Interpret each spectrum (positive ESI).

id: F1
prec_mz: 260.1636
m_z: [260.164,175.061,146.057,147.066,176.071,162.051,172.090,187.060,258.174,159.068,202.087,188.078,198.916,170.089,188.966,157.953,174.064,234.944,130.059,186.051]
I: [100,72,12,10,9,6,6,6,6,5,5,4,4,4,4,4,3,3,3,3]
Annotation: C16H22NO2+; most likely C16H21NO2 as [M+H]+. No structure assigned. This scan alone may not settle the call. Confidence 0.78. RT 395 s.
Peak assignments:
m/z 260.164 precursor
m/z 202.087 C12H12NO2+ (C4H10 lost)
m/z 176.071 C10H10NO2+ (C6H12 lost)
Chance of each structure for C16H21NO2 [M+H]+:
2-heptyl-3-hydroxy-4(1H)-Quinolone, CCCCCCCc1nc2ccccc2c(O)c1O: 0.29
none of these: 0.71

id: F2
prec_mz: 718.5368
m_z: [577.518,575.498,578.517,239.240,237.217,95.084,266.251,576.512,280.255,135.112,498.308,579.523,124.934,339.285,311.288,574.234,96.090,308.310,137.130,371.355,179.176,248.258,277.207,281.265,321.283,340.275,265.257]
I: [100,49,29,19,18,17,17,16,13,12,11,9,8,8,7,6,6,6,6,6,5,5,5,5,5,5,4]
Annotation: Tentatively the lipid PE 34:1 (C39H76NO8P, [M+H]+). This scan alone may not settle the call. Confidence 0.64. RT 376 s.
Peak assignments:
m/z 578.517 C36H68NO4+
m/z 577.518 C37H69O4+
m/z 576.512 C33H71NO4P+
m/z 321.283 C21H37O2+
m/z 266.251 C17H32NO+
m/z 95.084 C7H11+

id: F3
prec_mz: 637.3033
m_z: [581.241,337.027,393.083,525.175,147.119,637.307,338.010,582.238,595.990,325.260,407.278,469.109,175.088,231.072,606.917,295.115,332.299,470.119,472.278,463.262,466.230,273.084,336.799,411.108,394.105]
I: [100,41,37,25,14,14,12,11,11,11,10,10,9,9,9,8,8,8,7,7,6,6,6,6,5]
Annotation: Best ion formula, uncertain: C33H51O8P2+. Confidence 0.58. RT 369 s.
Peak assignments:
m/z 637.307 precursor
m/z 581.241 C29H43O8P2+ (C4H8 lost)
m/z 525.175 C25H35O8P2+
m/z 411.108 C19H25O6P2+
m/z 407.278 C24H39O5+
m/z 393.083 C15H23O8P2+
Chance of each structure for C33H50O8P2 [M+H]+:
CC(C)(C)c1ccc(OP2(=O)OCC3(CO2)COP(=O)(Oc2ccc(C(C)(C)C)cc2C(C)(C)C)OC3)c(C(C)(C)C)c1: 0.47
none of these: 0.53

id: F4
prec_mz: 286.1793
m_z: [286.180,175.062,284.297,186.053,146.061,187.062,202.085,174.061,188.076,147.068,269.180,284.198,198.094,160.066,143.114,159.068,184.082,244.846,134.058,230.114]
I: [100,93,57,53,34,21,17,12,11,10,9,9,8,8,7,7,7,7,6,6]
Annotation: Best ion formula, uncertain: C18H24NO2+. Confidence 0.70. RT 395 s.
Peak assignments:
m/z 286.180 precursor
m/z 202.085 C12H12NO2+ (C6H12 lost)
m/z 186.053 C11H8NO2+
m/z 146.061 C9H8NO+
m/z 134.058 C8H8NO+
Chance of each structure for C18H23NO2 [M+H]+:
1-hydroxy-2-(non-1-en-1-yl)quinolin-4-one, CCCCCCCC=Cc1cc(=O)c2ccccc2n1O: 0.16
1-hydroxy-2-[(E)-non-2-enyl]quinolin-4-one, CCCCCCC=CCc1cc(=O)c2ccccc2n1O: 0.03
none of these: 0.81

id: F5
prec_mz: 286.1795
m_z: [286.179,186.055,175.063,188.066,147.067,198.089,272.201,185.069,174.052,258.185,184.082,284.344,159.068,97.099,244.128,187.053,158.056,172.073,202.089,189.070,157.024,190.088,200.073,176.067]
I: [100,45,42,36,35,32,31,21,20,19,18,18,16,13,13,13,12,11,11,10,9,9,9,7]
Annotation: Best ion formula, uncertain: C18H24NO2+. Much of the strong signal is not assigned to this ion. RT 378 s.

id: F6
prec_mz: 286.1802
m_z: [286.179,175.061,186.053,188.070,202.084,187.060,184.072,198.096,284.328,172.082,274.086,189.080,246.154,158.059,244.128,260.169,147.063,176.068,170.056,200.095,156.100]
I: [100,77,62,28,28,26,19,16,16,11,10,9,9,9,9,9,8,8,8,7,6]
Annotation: C18H24NO2+; most likely C18H23NO2 as [M+H]+. No structure assigned. Confidence 0.89. RT 367 s.
Peak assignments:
m/z 286.179 precursor
m/z 188.070 C11H10NO2+ (C7H14 lost)
m/z 186.053 C11H8NO2+
m/z 158.059 C10H8NO+
Chance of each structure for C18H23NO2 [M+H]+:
1-hydroxy-2-(non-1-en-1-yl)quinolin-4-one, CCCCCCCC=Cc1cc(=O)c2ccccc2n1O: 0.30
CCCCCCCC=Cc1[nH]c2ccccc2c(=O)c1O (in silico): 0.12
none of these: 0.58

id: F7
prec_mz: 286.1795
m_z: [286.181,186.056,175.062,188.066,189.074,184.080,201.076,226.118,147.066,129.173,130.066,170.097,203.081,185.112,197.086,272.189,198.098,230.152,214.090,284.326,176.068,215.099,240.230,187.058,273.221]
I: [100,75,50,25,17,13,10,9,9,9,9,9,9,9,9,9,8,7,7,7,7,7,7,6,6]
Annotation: C18H24NO2+; most likely C18H23NO2 as [M+H]+. No structure assigned. Likely class: Quinolines and derivatives. This scan alone may not settle the call. Confidence 0.85. RT 386 s.
Peak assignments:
m/z 286.181 precursor
m/z 230.152 C15H20NO+ (C3H4O lost)
m/z 186.056 C11H8NO2+
m/z 170.097 C12H12N+
m/z 130.066 C9H8N+
Chance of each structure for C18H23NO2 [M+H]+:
1-hydroxy-2-(non-1-en-1-yl)quinolin-4-one, CCCCCCCC=Cc1cc(=O)c2ccccc2n1O: 0.25
CCCCCCCC=Cc1[nH]c2ccccc2c(=O)c1O (in silico): 0.09
none of these: 0.66

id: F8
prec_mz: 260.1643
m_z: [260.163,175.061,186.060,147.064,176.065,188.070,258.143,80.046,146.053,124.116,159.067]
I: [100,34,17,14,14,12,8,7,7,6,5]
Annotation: Best ion formula, uncertain: C16H22NO2+. This scan alone may not settle the call. RT 376 s.

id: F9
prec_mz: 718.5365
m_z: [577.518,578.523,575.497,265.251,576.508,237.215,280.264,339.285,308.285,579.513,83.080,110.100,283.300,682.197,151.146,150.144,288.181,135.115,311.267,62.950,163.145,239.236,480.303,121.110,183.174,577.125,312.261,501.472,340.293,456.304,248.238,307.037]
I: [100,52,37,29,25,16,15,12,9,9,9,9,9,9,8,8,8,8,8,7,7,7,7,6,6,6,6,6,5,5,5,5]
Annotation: C39H77NO8P+; most likely C39H76NO8P as [M+H]+. No structure assigned. Likely class: Glycerophospholipids. Confidence 0.83. RT 374 s.
Peak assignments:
m/z 579.513 C33H72O5P+
m/z 578.523 C33H73NO4P+
m/z 577.518 C37H69O4+
m/z 576.508 C33H71NO4P+
m/z 501.472 C34H61O2+
m/z 480.303 C23H47NO7P+
m/z 456.304 C21H47NO7P+
m/z 339.285 C21H39O3+
m/z 288.181 C14H26NO5+
m/z 283.300 C19H39O+
m/z 280.264 C18H34NO+
m/z 265.251 C18H33O+
m/z 248.238 C17H30N+
m/z 239.236 C16H31O+
m/z 183.174 C12H23O+
m/z 135.115 C10H15+

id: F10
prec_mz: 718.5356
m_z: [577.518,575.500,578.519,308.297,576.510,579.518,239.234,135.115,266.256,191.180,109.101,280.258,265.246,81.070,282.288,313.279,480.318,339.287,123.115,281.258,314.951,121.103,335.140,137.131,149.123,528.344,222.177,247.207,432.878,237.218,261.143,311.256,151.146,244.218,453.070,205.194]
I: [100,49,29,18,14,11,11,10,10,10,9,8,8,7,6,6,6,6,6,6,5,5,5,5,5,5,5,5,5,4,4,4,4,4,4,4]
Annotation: C39H77NO8P+; most likely C39H76NO8P as [M+H]+. No structure assigned. Likely class: Glycerophospholipids. Confidence 0.89. RT 386 s.
Peak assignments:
m/z 577.518 C37H69O4+
m/z 576.510 C33H71NO4P+
m/z 339.287 C21H39O3+
m/z 311.256 C19H35O3+
m/z 308.297 C20H38NO+
m/z 247.207 C17H27O+
m/z 239.234 C16H31O+
m/z 191.180 C14H23+
m/z 137.131 C10H17+
m/z 135.115 C10H15+
m/z 123.115 C9H15+
m/z 121.103 C9H13+
m/z 109.101 C8H13+
m/z 81.070 C6H9+

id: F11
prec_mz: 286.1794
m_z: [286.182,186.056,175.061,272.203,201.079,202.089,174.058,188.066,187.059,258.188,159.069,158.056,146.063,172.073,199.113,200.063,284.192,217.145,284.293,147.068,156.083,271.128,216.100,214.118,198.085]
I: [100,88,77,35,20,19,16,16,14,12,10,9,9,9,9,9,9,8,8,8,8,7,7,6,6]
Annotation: C18H24NO2+; most likely C18H23NO2 as [M+H]+. No structure assigned. Confidence 0.77. RT 384 s.
Peak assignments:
m/z 286.182 precursor
m/z 258.188 C17H24NO+ (CO lost)
m/z 216.100 C13H14NO2+ (C5H10 lost)
m/z 199.113 C14H15O+ (C4H9NO lost)
m/z 186.056 C11H8NO2+
Chance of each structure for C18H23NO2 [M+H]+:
1-hydroxy-2-(non-1-en-1-yl)quinolin-4-one, CCCCCCCC=Cc1cc(=O)c2ccccc2n1O: 0.44
3-(3-cyclohexylpropyl)-4-hydroxy-1H-quinolin-2-one, O=c1[nH]c2ccccc2c(O)c1CCCC1CCCCC1: 0.04
1-hydroxy-2-[(E)-non-2-enyl]quinolin-4-one, CCCCCCC=CCc1cc(=O)c2ccccc2n1O: 0.03
none of these: 0.49

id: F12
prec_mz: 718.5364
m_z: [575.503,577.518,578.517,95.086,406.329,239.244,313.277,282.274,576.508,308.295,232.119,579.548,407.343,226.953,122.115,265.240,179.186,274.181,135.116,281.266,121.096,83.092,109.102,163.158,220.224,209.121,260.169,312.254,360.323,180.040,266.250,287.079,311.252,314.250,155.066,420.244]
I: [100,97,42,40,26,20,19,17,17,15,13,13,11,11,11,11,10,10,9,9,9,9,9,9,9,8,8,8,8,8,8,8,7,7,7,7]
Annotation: Likely the lipid PE 34:1 (C39H76NO8P, [M+H]+). Confidence 0.75. RT 395 s.
Peak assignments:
m/z 578.517 C36H68NO4+
m/z 577.518 C37H69O4+
m/z 575.503 C37H67O4+
m/z 406.329 C25H44NO3+
m/z 314.250 C21H32NO+
m/z 312.254 C18H34NO3+
m/z 308.295 C20H38NO+
m/z 274.181 C17H24NO2+
m/z 266.250 C17H32NO+
m/z 232.119 C10H18NO5+
m/z 180.040 C5H11NO4P+
m/z 135.116 C10H15+
m/z 109.102 C8H13+
m/z 95.086 C7H11+

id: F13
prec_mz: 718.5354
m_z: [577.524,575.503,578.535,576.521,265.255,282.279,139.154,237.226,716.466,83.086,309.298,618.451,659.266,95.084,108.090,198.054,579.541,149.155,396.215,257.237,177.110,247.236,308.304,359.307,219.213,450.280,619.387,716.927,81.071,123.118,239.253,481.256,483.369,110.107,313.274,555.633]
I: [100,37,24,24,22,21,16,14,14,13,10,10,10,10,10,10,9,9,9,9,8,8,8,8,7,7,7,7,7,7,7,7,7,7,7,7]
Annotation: Best ion formula, uncertain: C39H77NO8P+. Confidence 0.75. RT 368 s.
Peak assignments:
m/z 618.451 C33H65NO7P+
m/z 577.524 C37H69O4+
m/z 575.503 C37H67O4+
m/z 396.215 C17H35NO7P+
m/z 313.274 C19H37O3+
m/z 282.279 C18H36NO+
m/z 265.255 C18H33O+
m/z 123.118 C9H15+
m/z 95.084 C7H11+
m/z 83.086 C6H11+
m/z 81.071 C6H9+

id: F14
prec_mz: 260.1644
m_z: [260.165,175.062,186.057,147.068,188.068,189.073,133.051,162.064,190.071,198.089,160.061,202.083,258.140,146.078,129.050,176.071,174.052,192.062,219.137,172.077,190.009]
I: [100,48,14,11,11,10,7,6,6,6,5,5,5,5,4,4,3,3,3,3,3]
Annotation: Tentatively 2-heptyl-3-hydroxy-4(1H)-Quinolone, CCCCCCCc1nc2ccccc2c(O)c1O (C16H21NO2, [M+H]+). Confidence 0.52. RT 382 s.
Peak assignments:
m/z 260.165 precursor
m/z 219.137 C14H19O2+ (C2H3N lost)
m/z 198.089 C13H12NO+ (C3H10O lost)
m/z 188.068 C11H10NO2+ (C5H12 lost)
m/z 176.071 C10H10NO2+ (C6H12 lost)
m/z 172.077 C11H10NO+ (C5H12O lost)
Chance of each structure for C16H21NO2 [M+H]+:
2-heptyl-3-hydroxy-4(1H)-Quinolone, CCCCCCCc1nc2ccccc2c(O)c1O: 0.52
none of these: 0.48

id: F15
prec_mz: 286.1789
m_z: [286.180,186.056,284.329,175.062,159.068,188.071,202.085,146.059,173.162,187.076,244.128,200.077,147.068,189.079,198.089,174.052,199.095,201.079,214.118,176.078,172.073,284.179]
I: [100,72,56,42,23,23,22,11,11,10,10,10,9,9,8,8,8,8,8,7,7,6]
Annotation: C18H24NO2+; most likely C18H23NO2 as [M+H]+. No structure assigned. Confidence 0.72. RT 365 s.
Peak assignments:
m/z 286.180 precursor
m/z 202.085 C12H12NO2+ (C6H12 lost)
m/z 198.089 C13H12NO+ (C5H12O lost)
m/z 188.071 C11H10NO2+ (C7H14 lost)
m/z 187.076 C12H11O2+ (C6H13N lost)
m/z 186.056 C11H8NO2+
m/z 146.059 C9H8NO+
Chance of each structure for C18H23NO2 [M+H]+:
1-hydroxy-2-(non-1-en-1-yl)quinolin-4-one, CCCCCCCC=Cc1cc(=O)c2ccccc2n1O: 0.13
none of these: 0.87

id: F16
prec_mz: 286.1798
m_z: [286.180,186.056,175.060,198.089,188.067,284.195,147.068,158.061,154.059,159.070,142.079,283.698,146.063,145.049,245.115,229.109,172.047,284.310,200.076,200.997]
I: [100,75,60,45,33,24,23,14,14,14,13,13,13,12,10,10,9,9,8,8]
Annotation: Best ion formula, uncertain: C18H24NO2+. RT 397 s.

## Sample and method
Organism or sample type: Pseudomonas aeruginosa
MS platform: microTOF LC
Preparation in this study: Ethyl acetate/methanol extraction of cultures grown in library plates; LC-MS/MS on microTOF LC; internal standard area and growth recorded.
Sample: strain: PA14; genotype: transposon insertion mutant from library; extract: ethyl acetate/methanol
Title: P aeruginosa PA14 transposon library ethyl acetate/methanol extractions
